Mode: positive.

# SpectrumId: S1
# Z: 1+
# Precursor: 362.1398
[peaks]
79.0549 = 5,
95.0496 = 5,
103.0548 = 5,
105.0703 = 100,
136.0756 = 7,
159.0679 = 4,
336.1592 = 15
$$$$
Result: Formula candidates: C22H20NO4+ (82% of fragment height). Low-mass fragments fit 136.0756 C8H10NO+, 105.0703 C8H9+, 103.0548 C8H7+, 79.0549 C6H7+. tR 701 s.

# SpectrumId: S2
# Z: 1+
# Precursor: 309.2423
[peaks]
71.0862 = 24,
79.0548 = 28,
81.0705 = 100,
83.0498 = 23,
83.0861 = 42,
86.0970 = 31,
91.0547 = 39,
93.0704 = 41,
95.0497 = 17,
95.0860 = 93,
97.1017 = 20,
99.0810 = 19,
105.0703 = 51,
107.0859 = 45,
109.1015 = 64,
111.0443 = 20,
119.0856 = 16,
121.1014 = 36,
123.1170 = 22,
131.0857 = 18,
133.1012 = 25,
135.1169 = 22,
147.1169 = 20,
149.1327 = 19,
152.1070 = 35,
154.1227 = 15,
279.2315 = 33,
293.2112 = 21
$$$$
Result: Mass differences fit CH2O to 279.2315. Low-mass fragments fit 149.1327 C11H17+, 147.1169 C11H15+, 135.1169 C10H15+, 133.1012 C10H13+, 123.1170 C9H15+, 121.1014 C9H13+, 119.0856 C9H11+, 111.0443 C6H7O2+, 109.1015 C8H13+, 107.0859 C8H11+, 105.0703 C8H9+, 99.0810 C6H11O+, 97.1017 C7H13+, 95.0860 C7H11+, 95.0497 C6H7O+, 93.0704 C7H9+, 91.0547 C7H7+, 86.0970 C5H12N+, 83.0861 C6H11+, 83.0498 C5H7O+, 81.0705 C6H9+, 79.0548 C6H7+, 71.0862 C5H11+. Commonly read as 91.0547 (benzyl or tropylium), 86.0970 (leucine or isoleucine immonium), though other structures fit. tR 701 s.

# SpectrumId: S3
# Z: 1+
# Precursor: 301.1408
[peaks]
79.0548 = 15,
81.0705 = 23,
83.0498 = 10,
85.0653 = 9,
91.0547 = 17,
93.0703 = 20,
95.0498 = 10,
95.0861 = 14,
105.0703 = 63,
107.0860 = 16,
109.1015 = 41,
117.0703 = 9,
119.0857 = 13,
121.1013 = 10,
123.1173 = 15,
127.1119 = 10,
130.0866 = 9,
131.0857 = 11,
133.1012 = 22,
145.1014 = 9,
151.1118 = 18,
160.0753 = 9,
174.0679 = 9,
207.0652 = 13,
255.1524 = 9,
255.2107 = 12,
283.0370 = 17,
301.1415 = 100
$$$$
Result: Low-mass fragments fit 151.1118 C10H15O+, 145.1014 C11H13+, 133.1012 C10H13+, 131.0857 C10H11+, 130.0866 C6H12NO2+, 127.1119 C8H15O+, 123.1173 C9H15+, 121.1013 C9H13+, 119.0857 C9H11+, 117.0703 C9H9+, 109.1015 C8H13+, 107.0860 C8H11+, 105.0703 C8H9+, 95.0861 C7H11+, 95.0498 C6H7O+, 93.0703 C7H9+, 91.0547 C7H7+, 85.0653 C5H9O+, 83.0498 C5H7O+, 81.0705 C6H9+, 79.0548 C6H7+. Commonly read as 91.0547 (benzyl or tropylium), though other structures fit. tR 702 s.

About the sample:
Source given for the study: Streptomyces
MS platform: Q Exactive
Extract: methanol
Genotype: wild type
Dataset: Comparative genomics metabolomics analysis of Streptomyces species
